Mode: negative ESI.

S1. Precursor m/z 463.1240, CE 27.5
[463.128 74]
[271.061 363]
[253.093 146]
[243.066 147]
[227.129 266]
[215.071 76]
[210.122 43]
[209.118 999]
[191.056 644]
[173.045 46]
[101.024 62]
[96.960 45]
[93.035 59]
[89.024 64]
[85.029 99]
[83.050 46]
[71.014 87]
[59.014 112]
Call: Fragments: 271.061 C15H11O5-, 243.066 C14H11O4-, 209.118 C12H17O3-, 191.056 C7H11O6-. Tentative composition C22H23O11-. (p = 0.81).

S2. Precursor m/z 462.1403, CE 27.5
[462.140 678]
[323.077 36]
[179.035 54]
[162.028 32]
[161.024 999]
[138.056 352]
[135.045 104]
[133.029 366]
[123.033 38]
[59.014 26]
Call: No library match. No confident formula. Low-mass fragments fit 138.056 C7H8NO2-.

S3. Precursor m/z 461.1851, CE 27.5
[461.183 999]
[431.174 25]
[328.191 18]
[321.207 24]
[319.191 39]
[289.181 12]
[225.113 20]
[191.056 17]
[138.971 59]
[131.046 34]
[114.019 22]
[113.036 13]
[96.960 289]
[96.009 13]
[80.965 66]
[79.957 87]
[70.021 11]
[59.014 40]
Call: Fragment formulas: 138.971 C2H3O5S-, 96.960 HO4S-, 80.965 HO3S-. Tentative composition C21H33O9S-. (p = 0.80).

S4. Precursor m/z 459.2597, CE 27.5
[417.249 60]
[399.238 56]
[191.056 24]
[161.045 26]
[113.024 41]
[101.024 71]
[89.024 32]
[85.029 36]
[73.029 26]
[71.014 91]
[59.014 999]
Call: Fragment formulas: 417.249 C21H37O8-, 113.024 C5H5O3-, 101.024 C4H5O3-, 71.014 C3H3O2-, 59.014 C2H3O2-. C23H39O9-; most likely C23H40O9 as [M-H]-. No structure assigned. (p = 0.74).

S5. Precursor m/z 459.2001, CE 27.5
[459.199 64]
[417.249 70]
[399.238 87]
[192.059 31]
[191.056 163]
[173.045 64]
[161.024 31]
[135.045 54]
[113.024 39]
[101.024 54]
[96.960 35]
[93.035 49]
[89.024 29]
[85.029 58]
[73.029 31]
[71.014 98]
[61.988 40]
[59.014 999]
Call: Fragment formulas: 191.056 C7H11O6-, 59.014 C2H3O2-. Tentatively CCCCCCCCOC1OC(COC2OCC(O)C(O)C2O)C(O)C(O)C1O or a related isomer (C19H36O10, [M+Cl]-). (p = 0.56).
Chance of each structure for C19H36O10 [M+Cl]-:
- 6% CCCCCCCCOC1OC(COC2OCC(O)C(O)C2O)C(O)C(O)C1O
- 6% CCCCCCCCOC1OC(CO)C(O)C(O)C1OC1OCC(O)C(O)C1O
- 4% CCCCCCCCOC1OC(COC2OC(CO)C(O)C2O)C(O)C(O)C1O
- 4% CCCCCCCCOC1OC(C(CO)OC2OC(CO)C(O)C2O)C(O)C1O
- 80% other

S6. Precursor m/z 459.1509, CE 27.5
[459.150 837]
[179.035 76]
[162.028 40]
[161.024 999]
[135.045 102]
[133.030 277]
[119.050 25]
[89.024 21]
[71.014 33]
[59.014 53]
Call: Fragments: 179.035 C9H7O4-, 161.024 C9H5O3-, 135.045 C8H7O2-, 133.030 C8H5O2-. Tentatively CC(O)(CO)C(O)COC1OC(COC(=O)C=Cc2ccc(O)c(O)c2)C(O)C(O)C1O or a related isomer (C20H28O12, [M-H]-). (p = 0.51).

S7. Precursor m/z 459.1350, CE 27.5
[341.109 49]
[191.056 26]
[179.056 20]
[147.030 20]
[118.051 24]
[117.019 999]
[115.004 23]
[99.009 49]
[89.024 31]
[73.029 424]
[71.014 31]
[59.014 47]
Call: Main product ions: 341.109 C12H21O11-, 117.019 C4H5O4-, 99.009 C4H3O3-, 73.029 C3H5O2-. Tentative composition C16H27O15-. (p = 0.76).

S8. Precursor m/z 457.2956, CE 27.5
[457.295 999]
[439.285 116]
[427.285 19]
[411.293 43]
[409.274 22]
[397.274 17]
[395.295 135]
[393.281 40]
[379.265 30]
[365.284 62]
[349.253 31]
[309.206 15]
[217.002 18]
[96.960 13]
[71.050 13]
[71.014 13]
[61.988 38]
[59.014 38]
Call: Fragments: 393.281 C27H37O2-, 59.014 C2H3O2-. Composition C28H41O5-; not identified further.

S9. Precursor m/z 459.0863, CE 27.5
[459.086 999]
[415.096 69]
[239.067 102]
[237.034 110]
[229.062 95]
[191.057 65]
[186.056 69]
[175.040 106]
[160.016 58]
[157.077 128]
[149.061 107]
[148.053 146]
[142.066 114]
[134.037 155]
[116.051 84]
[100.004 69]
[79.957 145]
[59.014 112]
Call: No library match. Candidate ion formulas, none certain: C21H19N2O8S-, score 0.34. Losses from the precursor: CO2 to 415.096. Low-mass fragments fit 157.077 C10H9N2-, 142.066 C10H8N-, 116.051 C8H6N-, 100.004 C3H2NO3-, 59.014 C2H3O2-.

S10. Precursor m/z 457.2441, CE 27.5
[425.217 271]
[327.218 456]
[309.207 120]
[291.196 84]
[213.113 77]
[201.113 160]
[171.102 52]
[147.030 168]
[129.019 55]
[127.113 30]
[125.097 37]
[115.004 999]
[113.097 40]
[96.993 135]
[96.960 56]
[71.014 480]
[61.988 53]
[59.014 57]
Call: Main product ions: 327.218 C18H31O5-, 115.004 C4H3O4-, 71.014 C3H3O2-. Tentative composition C23H37O9-. (p = 0.61).

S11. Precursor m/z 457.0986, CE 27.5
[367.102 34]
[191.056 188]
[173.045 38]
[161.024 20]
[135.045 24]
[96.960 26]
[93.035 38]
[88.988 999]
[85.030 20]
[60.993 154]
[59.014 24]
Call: Main product ions: 191.056 C7H11O6-, 88.988 C2HO4-, 60.993 CHO3-. Tentative composition C19H21O13-. (p = 0.82).

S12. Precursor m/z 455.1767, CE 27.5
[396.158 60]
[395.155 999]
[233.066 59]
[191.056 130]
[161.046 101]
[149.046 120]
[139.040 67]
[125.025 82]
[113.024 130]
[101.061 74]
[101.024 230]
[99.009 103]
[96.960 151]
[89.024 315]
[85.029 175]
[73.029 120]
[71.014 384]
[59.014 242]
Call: Peaks explained: 89.024 C3H5O3-, 71.014 C3H3O2-, 59.014 C2H3O2-. Composition C18H31O13-; not identified further. (p = 1.00).

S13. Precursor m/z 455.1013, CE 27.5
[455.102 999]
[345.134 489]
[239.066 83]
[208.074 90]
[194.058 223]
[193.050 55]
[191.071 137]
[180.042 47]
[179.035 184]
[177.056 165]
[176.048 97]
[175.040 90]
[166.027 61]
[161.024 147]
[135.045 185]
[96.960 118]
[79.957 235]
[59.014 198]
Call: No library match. No confident formula. Low-mass fragments fit 59.014 C2H3O2-.

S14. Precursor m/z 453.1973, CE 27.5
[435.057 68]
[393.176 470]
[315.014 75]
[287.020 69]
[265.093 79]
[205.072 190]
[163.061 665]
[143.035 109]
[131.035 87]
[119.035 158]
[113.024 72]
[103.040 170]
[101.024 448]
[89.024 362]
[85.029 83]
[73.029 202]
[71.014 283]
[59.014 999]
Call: Main product ions: 163.061 C6H11O5-, 59.014 C2H3O2-. C19H33O12-; most likely C17H30O10 as [M+CH3COO]-. No structure assigned. (p = 0.74).
Chance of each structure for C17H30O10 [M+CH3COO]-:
- 11% C=C(C)CCOC1OC(COC2OC(C)C(O)C(O)C2O)C(O)C(O)C1O (in silico)
- 8% C=CC(C)(C)OC1OC(COC2OC(C)C(O)C(O)C2O)C(O)C(O)C1O
- 81% other

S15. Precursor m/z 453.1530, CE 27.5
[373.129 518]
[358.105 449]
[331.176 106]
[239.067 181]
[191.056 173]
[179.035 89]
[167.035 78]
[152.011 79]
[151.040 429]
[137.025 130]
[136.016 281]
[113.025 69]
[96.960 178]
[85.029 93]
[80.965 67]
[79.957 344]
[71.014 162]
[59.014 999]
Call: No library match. No confident formula. Low-mass fragments fit 151.040 C8H7O3-, 113.025 C5H5O3-, 85.029 C4H5O2-, 71.014 C3H3O2-, 59.014 C2H3O2-.

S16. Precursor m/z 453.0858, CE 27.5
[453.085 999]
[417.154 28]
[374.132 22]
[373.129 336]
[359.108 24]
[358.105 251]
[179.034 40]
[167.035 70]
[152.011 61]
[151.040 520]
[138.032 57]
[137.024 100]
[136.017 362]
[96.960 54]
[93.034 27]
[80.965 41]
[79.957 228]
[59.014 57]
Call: Peaks explained: 373.129 C20H21O7-, 151.040 C8H7O3-, 137.024 C7H5O3-. Tentative composition C20H21O10S-. (p = 0.62).

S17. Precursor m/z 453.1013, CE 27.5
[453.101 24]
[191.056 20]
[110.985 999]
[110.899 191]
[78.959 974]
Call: C13H26O15P-; most likely C13H27O15P as [M-H]-. No structure assigned. (p = 0.79).

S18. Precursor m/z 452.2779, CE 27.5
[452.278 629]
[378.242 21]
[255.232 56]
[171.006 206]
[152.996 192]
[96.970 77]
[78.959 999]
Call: Main product ions: 171.006 C3H8O6P-, 78.959 O3P-. Likely GPNAE 16:0, CCCCCCCCCCCCCCCC(=O)NCCOP(=O)(O)OCC(O)CO or a close isomer (C21H44NO7P, [M-H]-). Likely class: Glycerophospholipids. (p = 0.79).
Chance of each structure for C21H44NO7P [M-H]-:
- 79% GPNAE 16:0, CCCCCCCCCCCCCCCC(=O)NCCOP(=O)(O)OCC(O)CO
- 9% CCCCCCCCCCCCCCCC(=O)C(CN)OP(=O)(O)OCC(O)CO
- 12% other

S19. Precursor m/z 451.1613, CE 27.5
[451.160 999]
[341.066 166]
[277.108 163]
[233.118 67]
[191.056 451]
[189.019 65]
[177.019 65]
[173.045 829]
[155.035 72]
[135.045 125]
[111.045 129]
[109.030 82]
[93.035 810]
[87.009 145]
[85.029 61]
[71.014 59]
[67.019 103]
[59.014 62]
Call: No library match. No confident formula. Low-mass fragments fit 111.045 C6H7O2-, 109.030 C6H5O2-, 93.035 C6H5O-, 87.009 C3H3O3-, 67.019 C4H3O-. Often a marker: 93.035 (phenolate); isomers are possible.

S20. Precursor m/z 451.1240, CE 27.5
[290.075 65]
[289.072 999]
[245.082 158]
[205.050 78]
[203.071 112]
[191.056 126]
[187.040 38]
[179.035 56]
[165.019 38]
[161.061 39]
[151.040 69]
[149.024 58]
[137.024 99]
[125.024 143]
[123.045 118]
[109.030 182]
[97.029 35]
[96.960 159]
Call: Fragment formulas: 289.072 C15H13O6-, 245.082 C14H13O4-, 109.030 C6H5O2-. Tentatively Catechin 7-O-glucopyranoside, OCC1OC(Oc2cc(O)c3c(c2)OC(c2ccc(O)c(O)c2)C(O)C3)C(O)C(O)C1O or a related isomer (C21H24O11, [M-H]-). (p = 0.52).
Chance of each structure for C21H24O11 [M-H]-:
- 38% Catechin 7-O-glucopyranoside, OCC1OC(Oc2cc(O)c3c(c2)OC(c2ccc(O)c(O)c2)C(O)C3)C(O)C(O)C1O
- 14% Catechin-5-O-glucoside, OCC1OC(Oc2cc(O)cc3c2CC(O)C(c2ccc(O)c(O)c2)O3)C(O)C(O)C1O
- 48% other

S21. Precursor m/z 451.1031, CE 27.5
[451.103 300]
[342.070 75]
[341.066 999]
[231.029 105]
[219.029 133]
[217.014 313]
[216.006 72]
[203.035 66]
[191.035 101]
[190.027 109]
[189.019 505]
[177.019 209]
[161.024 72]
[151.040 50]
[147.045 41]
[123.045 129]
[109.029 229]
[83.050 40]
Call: Assigned ions: 219.029 C11H7O5-, 191.035 C10H7O4-, 177.019 C9H5O4-, 161.024 C9H5O3-, 123.045 C7H7O2-, 109.029 C6H5O2-. Composition C24H19O9-; not identified further. Likely class: Flavonoids. (p = 1.00).

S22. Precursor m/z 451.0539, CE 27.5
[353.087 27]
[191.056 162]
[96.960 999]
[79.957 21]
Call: Fragments: 191.056 C7H11O6-, 96.960 HO4S-. Tentative composition C16H19O13S-. (p = 0.70).
Chance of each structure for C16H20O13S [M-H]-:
- 11% O=C(CC(OS(=O)(=O)O)c1ccc(O)c(O)c1)OC1CC(O)(C(=O)O)CC(O)C1O (in silico)
- 89% other

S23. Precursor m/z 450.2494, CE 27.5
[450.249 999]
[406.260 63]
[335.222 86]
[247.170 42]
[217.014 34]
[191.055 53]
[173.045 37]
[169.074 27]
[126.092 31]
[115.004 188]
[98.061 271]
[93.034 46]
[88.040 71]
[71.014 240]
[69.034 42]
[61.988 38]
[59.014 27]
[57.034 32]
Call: Fragment formulas: 115.004 C4H3O4-, 98.061 C5H8NO-, 88.040 C3H6NO2-, 71.014 C3H3O2-. Tentative composition C24H36NO7-. (p = 0.83).

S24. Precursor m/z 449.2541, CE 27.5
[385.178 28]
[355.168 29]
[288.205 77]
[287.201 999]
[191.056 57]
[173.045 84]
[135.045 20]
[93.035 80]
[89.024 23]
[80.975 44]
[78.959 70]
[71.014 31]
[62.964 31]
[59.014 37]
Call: Peaks explained: 287.201 C19H27O2-, 191.056 C7H11O6-, 173.045 C7H9O5-, 93.035 C6H5O-. C25H37O7-; most likely C25H38O7 as [M-H]-. No structure assigned. (p = 0.84).

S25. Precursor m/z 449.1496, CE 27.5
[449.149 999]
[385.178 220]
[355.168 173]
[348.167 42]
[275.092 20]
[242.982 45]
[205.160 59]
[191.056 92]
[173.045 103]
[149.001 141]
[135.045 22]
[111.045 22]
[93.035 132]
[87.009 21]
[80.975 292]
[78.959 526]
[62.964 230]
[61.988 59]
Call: Peaks explained: 80.975 H2O3P-, 78.959 O3P-. Tentative composition C19H31O8P2-. (p = 0.70).

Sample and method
Study organism: Coffea arabica
Acquired on: Q Exactive
Project: Reference metabolome of Coffea arabica, several tissues, redundant spectra removed
